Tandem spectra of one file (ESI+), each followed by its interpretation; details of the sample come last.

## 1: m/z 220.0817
1) 97.0276;100% (C5H5O2+)
2) 108.0440;36% (C6H6NO+)
3) 88.0378;34% (C3H6NO2+)
4) 112.0387;31% (C5H6NO2+)
5) 110.0593;30% (C6H8NO+)
6) 84.0440;23% (C4H6NO+)
7) 81.0319;16% (C5H5O+)
8) 68.0484;15% (C4H6N+)
9) 156.0639;15% (C7H10NO3+ (loss of CH2O2 + H2O))
10) 60.0437;14% (C2H6NO+)
11) 69.0329;12% (C4H5O+)
12) 45.0325;11% (C2H5O+)
13) 82.0650;10% (C5H8N+)
14) 126.0552;10% (C6H8NO2+ (loss of C2H6O4))
15) 154.0513;9%
16) 143.0574;9%
17) 85.0269;9% (C4H5O2+)
18) 109.0264;8% (C6H5O2+)
19) 73.0265;8% (C3H5O2+)
20) 138.0532;8% (C7H8NO2+ (loss of CH6O4))
21) 56.0496;7% (C3H6N+)
22) 114.0577;7%
Call: Tentative composition C8H14NO6+. RT 6.2 min.

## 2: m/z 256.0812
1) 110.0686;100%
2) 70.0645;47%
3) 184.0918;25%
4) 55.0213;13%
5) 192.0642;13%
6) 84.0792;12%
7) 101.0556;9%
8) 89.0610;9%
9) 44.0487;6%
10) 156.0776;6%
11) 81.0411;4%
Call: Precursor loses CH2O2 + H2O to 192.0642. By mass alone: 89.0610 C4H9O2+, 84.0792 C5H10N+, 70.0645 C4H8N+, 44.0487 C2H6N+. Possible markers: 70.0645 (proline immonium). Formula: undetermined. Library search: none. RT 6.4 min.

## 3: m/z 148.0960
1) 85.0473;100%
2) 70.0637;53% (C4H8N+ (loss of C2H6O3))
3) 84.0438;33% (C4H6NO+ (loss of C2H8O2))
4) 87.0428;23% (C4H7O2+ (loss of C2H7NO))
5) 58.0641;16% (C3H8N+ (loss of C3H6O3))
6) 43.0177;15% (C2H3O+)
7) 57.0520;12%
8) 42.0423;10%
9) 70.0280;10% (C3H4NO+ (loss of C3H10O2))
10) 74.0038;10%
11) 45.0333;9% (C2H5O+)
12) 67.0575;6%
13) 41.0380;6% (C3H5+)
14) 71.0486;5% (C4H7O+ (loss of C2H7NO2))
15) 44.0486;5% (C2H6N+)
16) 62.0599;5% (C2H8NO+ (loss of C4H6O2))
17) 59.9945;4%
18) 56.0455;4%
Call: Composition C6H14NO3+; not identified further. RT 6.2 min.

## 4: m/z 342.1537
1) 121.0640;100% (C8H9O+)
2) 166.1214;74% (C10H16NO+)
3) 342.1548;31% (C16H24NO7+ (precursor))
4) 287.1221;17%
5) 211.0690;12%
6) 149.0669;9%
7) 193.0567;8%
8) 269.1120;5%
9) 204.0852;5% (C8H14NO5+)
Call: Likely formula C16H23NO7 ([M+H]+, ion C16H24NO7+). Class: Organooxygen compounds. RT 6.3 min.

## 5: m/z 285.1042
1) 285.1064;100% (C10H18N2NaO6+ (precursor))
2) 165.0649;22% (C8H9N2O2+)
3) 143.0285;21%
4) 85.0281;13% (C4H5O2+)
5) 160.0233;8% (C5H6NO5+)
6) 106.0248;8% (C4H5NNaO+)
7) 86.0214;7%
8) 132.0263;6% (C2H7NNaO4+)
9) 104.0352;4% (C3H6NO3+)
10) 182.0561;4%
11) 262.1318;4%
12) 103.0391;4% (C4H7O3+)
13) 123.0531;3% (C4H8N2NaO+)
14) 125.0802;3%
15) 70.0641;3% (C4H8N+)
16) 114.0212;2%
17) 101.0227;2% (C4H5O3+)
18) 202.0638;2%
19) 195.0833;2% (C7H15O6+ (loss of C3H3N2Na))
20) 262.1249;2%
21) 205.1339;1%
22) 128.0663;1% (C4H11NNaO2+)
Call: Likely formula C10H18N2O6 ([M+Na]+, ion C10H18N2NaO6+). Class: Organooxygen compounds. RT 6.4 min.
Ranked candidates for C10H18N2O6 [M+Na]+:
CC(=O)NC1OC(CO)C(O)C(O)C1NC(C)=O 39%
other 61%

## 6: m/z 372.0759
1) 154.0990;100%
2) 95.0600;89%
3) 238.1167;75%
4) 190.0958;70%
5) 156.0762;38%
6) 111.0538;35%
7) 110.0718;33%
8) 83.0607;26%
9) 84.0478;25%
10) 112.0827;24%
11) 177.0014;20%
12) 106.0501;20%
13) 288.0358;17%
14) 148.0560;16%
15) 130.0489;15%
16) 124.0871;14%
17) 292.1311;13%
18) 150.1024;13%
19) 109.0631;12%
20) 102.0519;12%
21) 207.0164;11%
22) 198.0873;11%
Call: By mass alone: 83.0607 C4H7N2+. Formula: undetermined. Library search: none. RT 6.3 min.

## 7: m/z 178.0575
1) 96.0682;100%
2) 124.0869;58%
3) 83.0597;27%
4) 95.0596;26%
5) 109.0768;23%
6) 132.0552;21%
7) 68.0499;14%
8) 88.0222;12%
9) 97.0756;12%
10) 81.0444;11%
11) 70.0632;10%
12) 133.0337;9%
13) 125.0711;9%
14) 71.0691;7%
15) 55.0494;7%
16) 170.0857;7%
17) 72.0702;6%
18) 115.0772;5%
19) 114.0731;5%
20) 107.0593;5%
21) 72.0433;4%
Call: By mass alone: 109.0768 C6H9N2+, 70.0632 C4H8N+, 68.0499 C4H6N+. Formula: undetermined. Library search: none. RT 6.3 min.

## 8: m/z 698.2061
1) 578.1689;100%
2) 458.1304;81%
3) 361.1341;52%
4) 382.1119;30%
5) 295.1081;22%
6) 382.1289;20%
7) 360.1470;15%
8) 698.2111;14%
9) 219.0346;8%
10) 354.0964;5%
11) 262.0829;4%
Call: Formula candidates: C34H36NO15+ 0.22; C27H40NO20+ 0.18. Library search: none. RT 6.4 min.

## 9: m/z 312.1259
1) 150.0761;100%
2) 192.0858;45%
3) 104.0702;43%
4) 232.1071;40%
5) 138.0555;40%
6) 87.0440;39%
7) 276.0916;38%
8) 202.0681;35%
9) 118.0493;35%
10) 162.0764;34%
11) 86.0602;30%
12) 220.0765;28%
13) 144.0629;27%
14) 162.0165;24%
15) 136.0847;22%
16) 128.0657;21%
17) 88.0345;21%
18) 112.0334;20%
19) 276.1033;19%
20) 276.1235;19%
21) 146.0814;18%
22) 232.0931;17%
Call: Precursor loses 2 H2O to 276.1033, C6H10O5 to 150.0761. By mass alone: 104.0702 C4H10NO2+, 87.0440 C4H7O2+, 86.0602 C4H8NO+. Formula: undetermined. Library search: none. RT 6.4 min.

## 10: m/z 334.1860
1) 334.1871;100% (C15H28NO7+ (precursor))
2) 85.0274;97% (C4H5O2+)
3) 137.0600;73% (C8H9O2+)
4) 155.0705;23% (C8H11O3+)
5) 239.0924;21% (C12H15O5+ (loss of C3H13NO2))
6) 113.0597;20% (C6H9O2+)
7) 60.0812;16% (C3H10N+)
8) 130.0562;14%
9) 124.0922;14%
10) 317.1107;14%
11) 257.0984;13% (C12H17O6+ (loss of C3H11NO))
12) 290.1650;11%
13) 109.0727;10%
14) 317.1302;8%
15) 95.0492;8% (C6H7O+)
16) 144.1004;8% (C7H14NO2+)
17) 84.0808;7% (C5H10N+)
18) 214.0841;7%
19) 211.1015;7%
20) 67.0517;6%
21) 109.0633;6% (C7H9O+)
22) 111.0408;5%
Call: Tentatively the lipid CAR 8:1;O3 (C15H27NO7, [M+H]+). RT 6.4 min.

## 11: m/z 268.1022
1) 106.0490;100% (C3H8NO3+)
2) 60.0434;74% (C2H6NO+)
3) 85.0273;63% (C4H5O2+)
4) 102.0538;60% (C4H8NO2+)
5) 84.0432;45% (C4H6NO+)
6) 88.0385;38% (C3H6NO2+)
7) 130.0492;35% (C5H8NO3+)
8) 97.0272;26% (C5H5O2+)
9) 148.0598;20% (C5H10NO4+)
10) 184.0589;18% (C8H10NO4+ (loss of CH8O4))
11) 74.0592;16% (C3H8NO+)
12) 138.0552;15% (C7H8NO2+)
13) 69.0328;14% (C4H5O+)
14) 127.0381;12% (C6H7O3+)
15) 112.0379;12% (C5H6NO2+)
16) 143.0569;11%
17) 232.0822;11% (C9H14NO6+ (loss of 2 H2O))
18) 72.0436;10% (C3H6NO+)
19) 118.0483;9% (C4H8NO3+)
20) 186.0761;8% (C8H12NO4+ (loss of CH6O4))
21) 81.0328;8% (C5H5O+)
22) 109.0279;8% (C6H5O2+)
Call: Tentatively O=C(O)C(CO)NC1OC(CO)C(O)C(O)C1O (C9H17NO8, [M+H]+). RT 6.3 min.
Ranked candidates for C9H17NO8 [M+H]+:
O=C(O)C(CO)NC1OC(CO)C(O)C(O)C1O 59%
O-(alpha-mannosyl)-serine, NC(COC1OC(CO)C(O)C(O)C1O)C(=O)O 6%
N-(1-Deoxy-1-fructosyl)serine, O=C(O)C(CO)NCC1(O)OC(CO)C(O)C1O 3%
other 32%

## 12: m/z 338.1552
1) 159.0773;100% (C6H11N2O3+)
2) 237.0881;35% (C11H13N2O4+)
3) 70.0646;35% (C4H8N+)
4) 113.0707;32% (C5H9N2O+)
5) 114.0547;29% (C5H8NO2+)
6) 201.0883;28%
7) 285.1108;25%
8) 267.0997;15%
9) 176.1041;15%
10) 155.0814;14% (C7H11N2O2+)
11) 239.1046;11%
12) 85.0278;10% (C4H5O2+)
13) 225.0876;7% (C10H13N2O4+)
14) 116.0699;7% (C5H10NO2+)
15) 128.0701;6% (C6H10NO2+)
16) 115.0866;6% (C5H11N2O+)
17) 257.1155;5%
18) 205.0979;5% (C11H13N2O2+)
19) 221.0912;5% (C11H13N2O3+)
20) 255.1009;5%
21) 193.0972;4% (C10H13N2O2+)
Call: [M+H]+ of C12H23N3O8; a weak lead is NC(=O)NCCCC(NC1OC(CO)C(O)C(O)C1O)C(=O)O or something close to it. RT 6.4 min.
Ranked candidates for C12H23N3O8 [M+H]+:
NC(=O)NCCCC(NC1OC(CO)C(O)C(O)C1O)C(=O)O 41%
NC(=O)NCCCC(NC1(CO)OC(CO)C(O)C1O)C(=O)O 5%
NC(=O)NCCCC(NCC1(O)OC(CO)C(O)C1O)C(=O)O (in silico) 3%
other 51%

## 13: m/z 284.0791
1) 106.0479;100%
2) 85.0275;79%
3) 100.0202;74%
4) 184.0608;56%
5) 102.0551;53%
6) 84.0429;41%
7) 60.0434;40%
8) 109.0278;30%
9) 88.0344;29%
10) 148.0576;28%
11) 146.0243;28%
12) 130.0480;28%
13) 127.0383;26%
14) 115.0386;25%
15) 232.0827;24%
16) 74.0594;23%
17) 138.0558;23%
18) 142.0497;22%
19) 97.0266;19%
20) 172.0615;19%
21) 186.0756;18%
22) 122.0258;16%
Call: Precursor loses C6H10O5 to 122.0258. By mass alone: 106.0479 C3H8NO3+, 102.0551 C4H8NO2+, 74.0594 C3H8NO+, 60.0434 C2H6NO+. Formula candidates: C9H18NO7S+ 0.15. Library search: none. RT 6.3 min.

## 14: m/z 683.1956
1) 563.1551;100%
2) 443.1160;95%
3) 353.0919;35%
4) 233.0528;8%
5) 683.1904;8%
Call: Formula candidates: C38H32N2NaO9+ 0.23. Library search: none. RT 6.3 min.

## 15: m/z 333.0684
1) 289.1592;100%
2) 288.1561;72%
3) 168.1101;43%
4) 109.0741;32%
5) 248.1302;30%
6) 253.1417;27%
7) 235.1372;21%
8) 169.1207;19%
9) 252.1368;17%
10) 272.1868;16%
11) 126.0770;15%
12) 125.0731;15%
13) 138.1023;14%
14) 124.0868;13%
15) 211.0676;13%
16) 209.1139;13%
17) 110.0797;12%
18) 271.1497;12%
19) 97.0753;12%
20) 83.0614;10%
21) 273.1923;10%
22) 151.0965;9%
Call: Tentative composition C10H18KN2O8+. Another ion of the same compound would help confirm this. Some main peaks are unassigned, so the spectrum may be mixed. RT 6.4 min.

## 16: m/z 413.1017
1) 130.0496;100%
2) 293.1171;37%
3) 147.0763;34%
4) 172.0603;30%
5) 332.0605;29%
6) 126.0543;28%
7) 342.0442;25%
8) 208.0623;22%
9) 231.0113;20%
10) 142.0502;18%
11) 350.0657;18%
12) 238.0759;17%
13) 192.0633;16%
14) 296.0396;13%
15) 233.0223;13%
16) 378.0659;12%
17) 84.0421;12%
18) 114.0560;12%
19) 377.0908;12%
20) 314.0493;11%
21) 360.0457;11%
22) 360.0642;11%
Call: Precursor loses H2O + NH3 to 378.0659. By mass alone: 114.0560 C5H8NO2+. Formula: undetermined. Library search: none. RT 6.3 min.

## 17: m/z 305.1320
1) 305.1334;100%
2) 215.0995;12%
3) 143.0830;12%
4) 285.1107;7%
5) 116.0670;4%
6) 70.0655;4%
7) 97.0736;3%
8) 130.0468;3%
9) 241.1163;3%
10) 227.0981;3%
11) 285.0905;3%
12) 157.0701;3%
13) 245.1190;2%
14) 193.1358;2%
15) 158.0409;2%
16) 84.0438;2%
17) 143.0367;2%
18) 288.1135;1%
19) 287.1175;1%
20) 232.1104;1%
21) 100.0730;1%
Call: Precursor loses CH2O2 + H2O to 241.1163. By mass alone: 70.0655 C4H8N+. Possible markers: 70.0655 (proline immonium). Formula: undetermined. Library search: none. RT 6.4 min.

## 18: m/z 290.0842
1) 143.0310;100% (C4H8NaO4+)
2) 170.0414;83% (C5H9NNaO4+)
3) 85.0273;69%
4) 111.0428;65%
5) 106.0494;17% (C3H8NO3+)
6) 101.0583;16% (C5H9O2+)
7) 129.0536;16% (C6H9O3+)
8) 102.0529;12% (C4H8NO2+)
9) 130.0506;10% (C5H8NO3+)
10) 213.0744;9% (C8H14NaO5+ (loss of CH3NO3))
11) 60.0435;9% (C2H6NO+)
12) 140.0316;7% (C4H7NNaO3+)
13) 60.0796;6% (C3H10N+)
14) 186.0723;6% (C6H13NNaO4+)
15) 84.0437;6% (C4H6NO+)
16) 83.0479;6%
17) 88.0374;5% (C3H6NO2+)
18) 128.0322;5% (C3H7NNaO3+)
19) 246.0955;5% (C8H17NNaO6+ (loss of CO2))
20) 144.1001;5% (C7H14NO2+)
21) 168.0627;4% (C6H11NNaO3+)
22) 228.0832;4% (C8H15NNaO5+ (loss of CH2O3))
Call: Tentative composition C9H17NNaO8+. Class: Carboxylic acids and derivatives. This scan alone may not settle the call. RT 6.3 min.

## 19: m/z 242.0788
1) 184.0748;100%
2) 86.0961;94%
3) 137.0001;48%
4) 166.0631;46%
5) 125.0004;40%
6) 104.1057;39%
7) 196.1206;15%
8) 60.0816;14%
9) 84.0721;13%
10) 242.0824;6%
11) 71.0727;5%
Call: By mass alone: 104.1057 C5H14NO+, 86.0961 C5H12N+, 60.0816 C3H10N+. Possible markers: 104.1057 (choline). Formula: undetermined. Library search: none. RT 6.5 min.

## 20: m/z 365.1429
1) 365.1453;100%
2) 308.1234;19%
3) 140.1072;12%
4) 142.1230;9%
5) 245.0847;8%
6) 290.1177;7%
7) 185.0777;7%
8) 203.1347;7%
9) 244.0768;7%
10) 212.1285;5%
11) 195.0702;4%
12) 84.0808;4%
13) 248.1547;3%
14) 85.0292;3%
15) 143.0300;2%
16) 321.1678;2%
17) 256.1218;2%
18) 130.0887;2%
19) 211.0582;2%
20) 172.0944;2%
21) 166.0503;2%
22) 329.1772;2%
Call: Precursor loses C6H12O6 to 185.0777. By mass alone: 85.0292 C4H5O2+, 84.0808 C5H10N+. Possible markers: 84.0808 (lysine or pipecolate immonium). Formula: undetermined. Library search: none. RT 6.5 min.

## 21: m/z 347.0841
1) 121.0649;100% (C8H9O+)
2) 166.1219;74% (C10H16NO+)
3) 342.1512;59%
4) 227.0409;41% (C7H12KN2O4+)
5) 209.0353;30%
6) 183.0459;25%
7) 312.0615;16%
8) 159.1220;10%
9) 301.1273;9%
10) 210.0332;8%
11) 159.0013;7% (C4H3N2O5+)
Call: Likely formula C11H20N2O8 ([M+K]+, ion C11H20KN2O8+). Class: Carboxylic acids and derivatives. Another ion of the same compound would help confirm this. RT 6.3 min.

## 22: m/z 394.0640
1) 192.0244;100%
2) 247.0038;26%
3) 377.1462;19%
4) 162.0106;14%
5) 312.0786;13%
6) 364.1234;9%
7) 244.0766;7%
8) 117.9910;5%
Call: Formula candidates: C18H17ClNO7+ 0.08. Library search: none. RT 6.3 min.

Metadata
Preparation in this study: UPLC-QTOF-MS of vinegar, positive mode.
Study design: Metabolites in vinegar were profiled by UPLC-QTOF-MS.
Run type: pooled QC
Method: positive mode UPLC-QTOF
Data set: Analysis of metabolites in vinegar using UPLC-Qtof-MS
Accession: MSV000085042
